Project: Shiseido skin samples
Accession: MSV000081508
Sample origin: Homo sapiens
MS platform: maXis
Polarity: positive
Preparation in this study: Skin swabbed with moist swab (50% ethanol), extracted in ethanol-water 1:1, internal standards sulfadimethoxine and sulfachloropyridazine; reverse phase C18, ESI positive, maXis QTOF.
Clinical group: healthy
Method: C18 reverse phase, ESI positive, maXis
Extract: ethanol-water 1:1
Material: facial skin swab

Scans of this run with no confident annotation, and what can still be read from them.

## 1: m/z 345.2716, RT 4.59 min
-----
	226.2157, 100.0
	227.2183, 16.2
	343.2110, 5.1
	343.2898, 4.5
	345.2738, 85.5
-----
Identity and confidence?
Tentative composition C18H37N2O4+. This scan alone may not settle the call.
Peaks: 345.2738 = C18H37N2O4+ (precursor); 226.2157 = C14H28NO+
Chance of each structure for C18H36N2O4 [M+H]+: CCCCCCCCCCCC(=O)NCCN(CCO)CC(=O)O, p=0.31; other, p=0.69

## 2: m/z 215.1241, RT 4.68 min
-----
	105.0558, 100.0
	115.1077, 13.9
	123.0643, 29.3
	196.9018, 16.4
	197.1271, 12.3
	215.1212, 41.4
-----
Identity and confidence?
Tentative formulas, best first: C9H20NaO4+, score 0.73. The first would be C9H20O4 as [M+Na]+. Under C9H20NaO4+: main product ions: 123.0643 C4H11O4+, 105.0558 C4H9O3+.

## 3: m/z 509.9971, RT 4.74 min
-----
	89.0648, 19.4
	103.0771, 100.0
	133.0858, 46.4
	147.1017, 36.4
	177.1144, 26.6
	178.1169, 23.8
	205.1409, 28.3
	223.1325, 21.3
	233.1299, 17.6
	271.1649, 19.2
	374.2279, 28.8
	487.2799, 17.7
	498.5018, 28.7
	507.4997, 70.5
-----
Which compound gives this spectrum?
By mass alone: 103.0771 C5H11O2+.

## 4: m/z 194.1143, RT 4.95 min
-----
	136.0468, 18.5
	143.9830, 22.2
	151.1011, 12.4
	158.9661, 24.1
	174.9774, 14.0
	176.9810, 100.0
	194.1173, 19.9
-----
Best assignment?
Likely inorganic or metal-containing ion.

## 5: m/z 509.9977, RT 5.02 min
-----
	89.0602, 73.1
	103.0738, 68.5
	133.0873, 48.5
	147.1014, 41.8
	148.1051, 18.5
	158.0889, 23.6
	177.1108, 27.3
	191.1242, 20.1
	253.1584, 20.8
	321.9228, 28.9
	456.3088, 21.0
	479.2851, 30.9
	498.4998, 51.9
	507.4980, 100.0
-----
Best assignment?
By mass alone: 89.0602 C4H9O2+.

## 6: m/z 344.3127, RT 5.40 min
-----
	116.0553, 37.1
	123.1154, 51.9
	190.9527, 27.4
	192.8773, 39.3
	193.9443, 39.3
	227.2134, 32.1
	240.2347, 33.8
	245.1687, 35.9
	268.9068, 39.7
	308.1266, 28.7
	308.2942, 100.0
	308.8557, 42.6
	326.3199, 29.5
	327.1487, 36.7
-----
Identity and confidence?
Tentative composition C20H42NO3+. This scan alone may not settle the call.

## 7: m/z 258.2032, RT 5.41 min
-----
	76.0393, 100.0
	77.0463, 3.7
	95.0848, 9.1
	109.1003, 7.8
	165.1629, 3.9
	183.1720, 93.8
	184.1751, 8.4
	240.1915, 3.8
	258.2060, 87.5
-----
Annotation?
Losses from the precursor: C2H5NO2 to 183.1720.

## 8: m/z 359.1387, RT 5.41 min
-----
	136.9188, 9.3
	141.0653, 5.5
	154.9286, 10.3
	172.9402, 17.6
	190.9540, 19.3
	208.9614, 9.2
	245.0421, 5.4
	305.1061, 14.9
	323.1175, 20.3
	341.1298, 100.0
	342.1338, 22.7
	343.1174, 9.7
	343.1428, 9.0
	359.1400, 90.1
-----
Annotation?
Losses from the precursor: H2O to 341.1298, 2 H2O to 323.1175, 3 H2O to 305.1061.

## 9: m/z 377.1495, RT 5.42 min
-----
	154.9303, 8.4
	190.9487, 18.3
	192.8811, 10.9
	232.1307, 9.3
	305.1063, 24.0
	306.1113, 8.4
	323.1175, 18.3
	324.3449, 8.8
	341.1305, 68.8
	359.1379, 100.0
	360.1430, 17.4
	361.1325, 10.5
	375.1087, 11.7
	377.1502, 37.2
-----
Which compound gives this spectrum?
Tentative composition C22H21N2O4+. This scan alone may not settle the call.
Peaks: 377.1502 = C22H21N2O4+ (precursor); 359.1379 = C22H19N2O3+ loss of H2O; 341.1305 = C22H17N2O2+ loss of 2 H2O; 323.1175 = C22H15N2O+ loss of 3 H2O; 305.1063 = C22H13N2+ loss of H8O4
Chance of each structure for C22H20N2O4 [M+H]+: 2,5-bis(4-methylanilino)terephthalic acid, Cc1ccc(Nc2cc(C(=O)O)c(Nc3ccc(C)cc3)cc2C(=O)O)cc1, p=0.24; 2,5-bis(2-methylanilino)terephthalic acid, Cc1ccccc1Nc1cc(C(=O)O)c(Nc2ccccc2C)cc1C(=O)O, p=0.06; other, p=0.70

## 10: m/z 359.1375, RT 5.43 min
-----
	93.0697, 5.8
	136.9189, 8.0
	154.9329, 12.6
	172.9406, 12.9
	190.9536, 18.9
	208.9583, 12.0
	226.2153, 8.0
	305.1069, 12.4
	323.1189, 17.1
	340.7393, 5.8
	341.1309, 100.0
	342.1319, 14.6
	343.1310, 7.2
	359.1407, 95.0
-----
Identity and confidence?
Losses from the precursor: 2 H2O to 323.1189, 3 H2O to 305.1069.

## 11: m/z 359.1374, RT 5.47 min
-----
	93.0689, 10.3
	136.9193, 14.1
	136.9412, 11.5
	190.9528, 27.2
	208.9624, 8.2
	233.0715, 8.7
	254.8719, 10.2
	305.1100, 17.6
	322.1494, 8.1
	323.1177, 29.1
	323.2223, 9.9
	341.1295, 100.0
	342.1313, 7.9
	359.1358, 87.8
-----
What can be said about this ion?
Tentative formulas, best first: C22H19N2O3+, score 0.34. Losses from the precursor: H2O to 341.1295, 2 H2O to 323.1177.

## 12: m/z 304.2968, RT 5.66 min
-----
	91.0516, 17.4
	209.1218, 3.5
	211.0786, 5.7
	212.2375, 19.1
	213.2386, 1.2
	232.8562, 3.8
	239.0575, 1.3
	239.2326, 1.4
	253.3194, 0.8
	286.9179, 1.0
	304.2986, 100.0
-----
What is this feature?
Tentative composition C21H38N+. This scan alone may not settle the call.

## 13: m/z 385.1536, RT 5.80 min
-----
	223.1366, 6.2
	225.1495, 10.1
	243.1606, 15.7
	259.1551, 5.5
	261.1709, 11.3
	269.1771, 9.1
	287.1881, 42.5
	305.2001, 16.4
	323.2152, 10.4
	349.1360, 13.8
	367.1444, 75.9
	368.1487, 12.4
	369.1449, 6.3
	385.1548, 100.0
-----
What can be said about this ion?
Tentative formulas, best first: C16H25N4O5S+, score 0.15. Losses from the precursor: H2O to 367.1444.

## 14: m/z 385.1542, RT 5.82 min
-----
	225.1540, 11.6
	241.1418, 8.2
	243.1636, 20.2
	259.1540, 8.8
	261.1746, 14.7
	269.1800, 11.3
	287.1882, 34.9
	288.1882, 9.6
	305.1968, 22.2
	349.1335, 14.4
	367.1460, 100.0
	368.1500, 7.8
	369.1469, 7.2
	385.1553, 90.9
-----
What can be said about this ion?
Tentative formulas, best first: C15H31O7P2+, score 0.29. Losses from the precursor: H2O to 367.1460, 2 H2O to 349.1335, SO3 to 305.1968.

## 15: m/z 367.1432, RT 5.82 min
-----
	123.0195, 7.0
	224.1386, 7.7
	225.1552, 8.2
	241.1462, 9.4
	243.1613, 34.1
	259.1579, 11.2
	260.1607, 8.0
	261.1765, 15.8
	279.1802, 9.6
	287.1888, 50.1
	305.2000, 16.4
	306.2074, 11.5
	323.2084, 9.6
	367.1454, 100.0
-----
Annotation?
Losses from the precursor: SO3 to 287.1888.

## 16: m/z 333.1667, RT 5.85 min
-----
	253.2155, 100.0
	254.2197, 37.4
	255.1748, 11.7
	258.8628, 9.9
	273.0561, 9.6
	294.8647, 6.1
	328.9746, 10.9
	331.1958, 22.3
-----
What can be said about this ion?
[M+Na]+ of C14H30O5S; a weak lead is C12-ae1s (tentative), CCCCCCCCCCCCOCCOS(=O)(=O)O or something close to it. Class: Organic sulfuric acids and derivatives. This scan alone may not settle the call.
Peaks: 255.1748 = C13H28NaOS+ loss of CH2O4; 253.2155 = C14H30NaO2+ loss of SO3
Chance of each structure for C14H30O5S [M+Na]+: C12-ae1s (tentative), CCCCCCCCCCCCOCCOS(=O)(=O)O, p=0.57; other, p=0.43

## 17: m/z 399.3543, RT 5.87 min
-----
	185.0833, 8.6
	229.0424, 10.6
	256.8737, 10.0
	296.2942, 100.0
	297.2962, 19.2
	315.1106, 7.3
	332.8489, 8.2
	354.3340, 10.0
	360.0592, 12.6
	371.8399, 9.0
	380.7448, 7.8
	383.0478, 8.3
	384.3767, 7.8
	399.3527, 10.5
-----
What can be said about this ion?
Likely pendecamaine, CCCCCCCCCCCCCCCC(=O)NCCC[N+](C)(C)CC(=O)[O-] or a close isomer (C23H46N2O3, [M+H]+). This scan alone may not settle the call.
Peaks: 354.3340 = C22H44NO2+ loss of CH3NO; 296.2942 = C19H38NO+
Chance of each structure for C23H46N2O3 [M+H]+: pendecamaine, CCCCCCCCCCCCCCCC(=O)NCCC[N+](C)(C)CC(=O)[O-], p=0.76; other, p=0.24

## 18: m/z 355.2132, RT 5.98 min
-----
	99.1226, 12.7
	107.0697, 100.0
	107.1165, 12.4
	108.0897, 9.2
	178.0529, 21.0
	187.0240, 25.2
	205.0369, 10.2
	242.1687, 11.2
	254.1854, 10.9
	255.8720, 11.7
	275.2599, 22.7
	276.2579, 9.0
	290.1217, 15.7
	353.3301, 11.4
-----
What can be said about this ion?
[M+H]+ of C16H34O6S; a weak lead is 2-(2-dodecoxyethoxy)ethyl hydrogen sulfate, CCCCCCCCCCCCOCCOCCOS(=O)(=O)O or something close to it. Class: Organic sulfuric acids and derivatives. This scan alone may not settle the call.
Peaks: 275.2599 = C16H35O3+ loss of SO3; 107.0697 = C4H11O3+
Chance of each structure for C16H34O6S [M+H]+: 2-(2-dodecoxyethoxy)ethyl hydrogen sulfate, CCCCCCCCCCCCOCCOCCOS(=O)(=O)O, p=0.69; other, p=0.31

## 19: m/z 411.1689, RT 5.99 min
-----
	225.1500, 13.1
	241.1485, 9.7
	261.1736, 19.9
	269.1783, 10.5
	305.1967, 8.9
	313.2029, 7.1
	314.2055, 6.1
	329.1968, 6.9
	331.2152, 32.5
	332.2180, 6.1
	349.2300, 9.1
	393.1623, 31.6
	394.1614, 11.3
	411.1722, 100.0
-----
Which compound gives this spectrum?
Tentative formulas, best first: C18H27N4O5S+, score 0.09. Losses from the precursor: SO3 to 331.2152.

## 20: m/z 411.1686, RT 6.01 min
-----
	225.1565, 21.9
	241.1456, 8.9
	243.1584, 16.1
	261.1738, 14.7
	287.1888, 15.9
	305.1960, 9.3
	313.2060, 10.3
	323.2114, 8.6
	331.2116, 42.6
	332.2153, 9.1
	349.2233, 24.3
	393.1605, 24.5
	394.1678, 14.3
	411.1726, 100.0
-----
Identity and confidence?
Losses from the precursor: H2O to 393.1605, SO3 to 331.2116.

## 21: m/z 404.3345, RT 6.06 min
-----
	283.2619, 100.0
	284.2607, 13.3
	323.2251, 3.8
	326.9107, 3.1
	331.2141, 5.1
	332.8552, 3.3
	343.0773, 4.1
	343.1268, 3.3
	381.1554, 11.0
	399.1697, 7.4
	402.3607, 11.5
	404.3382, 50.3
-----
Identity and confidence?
Likely formula C22H42O5 ([M+NH4]+, ion C22H46NO5+).
Peaks: 404.3382 = C22H46NO5+ (precursor); 284.2607 = C17H34NO2+; 283.2619 = C18H35O2+
Chance of each structure for C22H42O5 [M+NH4]+: 2-(2-acetyloxyethoxy)ethyl hexadecanoate, CCCCCCCCCCCCCCCC(=O)OCCOCCOC(C)=O, p=0.50; 2-(3-methoxy-3-oxopropoxy)ethyl hexadecanoate, CCCCCCCCCCCCCCCC(=O)OCCOCCC(=O)OC, p=0.07; other, p=0.43

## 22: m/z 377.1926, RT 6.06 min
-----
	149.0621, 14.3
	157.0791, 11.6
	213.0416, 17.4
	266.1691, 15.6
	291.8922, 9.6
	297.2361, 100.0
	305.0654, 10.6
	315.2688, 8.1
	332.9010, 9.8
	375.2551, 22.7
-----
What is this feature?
Tentative composition C16H34NaO6S+. This scan alone may not settle the call. Some main peaks are unassigned, so the spectrum may be mixed.

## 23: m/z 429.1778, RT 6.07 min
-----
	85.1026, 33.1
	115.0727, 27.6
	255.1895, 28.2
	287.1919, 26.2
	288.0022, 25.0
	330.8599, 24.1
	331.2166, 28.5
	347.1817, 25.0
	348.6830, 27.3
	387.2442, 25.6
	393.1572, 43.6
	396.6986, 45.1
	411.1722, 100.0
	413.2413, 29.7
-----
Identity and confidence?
Losses from the precursor: 2 H2O to 393.1572. By mass alone: 85.1026 C6H13+.

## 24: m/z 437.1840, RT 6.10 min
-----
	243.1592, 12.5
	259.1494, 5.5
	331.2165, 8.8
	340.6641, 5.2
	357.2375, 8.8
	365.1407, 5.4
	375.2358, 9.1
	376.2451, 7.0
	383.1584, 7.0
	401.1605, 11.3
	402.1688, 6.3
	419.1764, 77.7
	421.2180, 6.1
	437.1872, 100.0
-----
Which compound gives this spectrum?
Tentative formulas, best first: C20H29N4O5S+, score 0.09. Losses from the precursor: H2O to 419.1764, 2 H2O to 401.1605.

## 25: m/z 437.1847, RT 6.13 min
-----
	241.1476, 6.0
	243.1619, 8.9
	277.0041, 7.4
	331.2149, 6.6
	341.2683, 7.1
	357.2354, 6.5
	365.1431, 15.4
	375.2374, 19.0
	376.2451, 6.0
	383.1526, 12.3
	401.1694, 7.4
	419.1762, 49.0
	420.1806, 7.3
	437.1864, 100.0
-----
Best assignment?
Tentative formulas, best first: C19H35O7P2+, score 0.37. Losses from the precursor: H2O to 419.1762, 3 H2O to 383.1526.

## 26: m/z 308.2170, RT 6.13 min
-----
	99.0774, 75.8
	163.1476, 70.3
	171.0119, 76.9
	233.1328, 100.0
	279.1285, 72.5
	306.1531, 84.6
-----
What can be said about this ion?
Composition C16H31NNaO3+; not identified further. Another ion of the same compound would help confirm this.

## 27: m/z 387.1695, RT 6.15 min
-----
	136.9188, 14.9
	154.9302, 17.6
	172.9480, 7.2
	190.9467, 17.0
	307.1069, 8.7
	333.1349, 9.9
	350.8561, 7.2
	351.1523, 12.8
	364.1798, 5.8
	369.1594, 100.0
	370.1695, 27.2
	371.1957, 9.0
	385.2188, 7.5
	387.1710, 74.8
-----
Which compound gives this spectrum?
Tentative formulas, best first: C24H23N2O3+, score 0.63. The first would be C24H22N2O3 as [M+H]+. Under C24H23N2O3+: fragments: 369.1594 C24H21N2O2+, 351.1523 C24H19N2O+, 307.1069 C18H15N2O3+. Losses from the precursor: H2O to 369.1594.

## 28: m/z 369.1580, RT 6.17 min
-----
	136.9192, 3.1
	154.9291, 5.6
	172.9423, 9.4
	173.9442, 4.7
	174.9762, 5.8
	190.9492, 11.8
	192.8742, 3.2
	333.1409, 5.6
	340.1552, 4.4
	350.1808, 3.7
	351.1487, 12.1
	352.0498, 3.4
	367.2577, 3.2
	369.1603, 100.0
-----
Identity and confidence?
Losses from the precursor: H2O to 351.1487.

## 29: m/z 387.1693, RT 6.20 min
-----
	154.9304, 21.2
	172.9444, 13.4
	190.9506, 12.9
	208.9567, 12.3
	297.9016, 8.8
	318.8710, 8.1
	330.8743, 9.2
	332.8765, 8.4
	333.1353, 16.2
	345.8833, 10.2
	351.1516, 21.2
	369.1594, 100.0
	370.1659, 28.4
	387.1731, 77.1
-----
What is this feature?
Tentative formulas, best first: C15H33O7P2+, score 0.29. Losses from the precursor: H2O to 369.1594, 3 H2O to 333.1353.
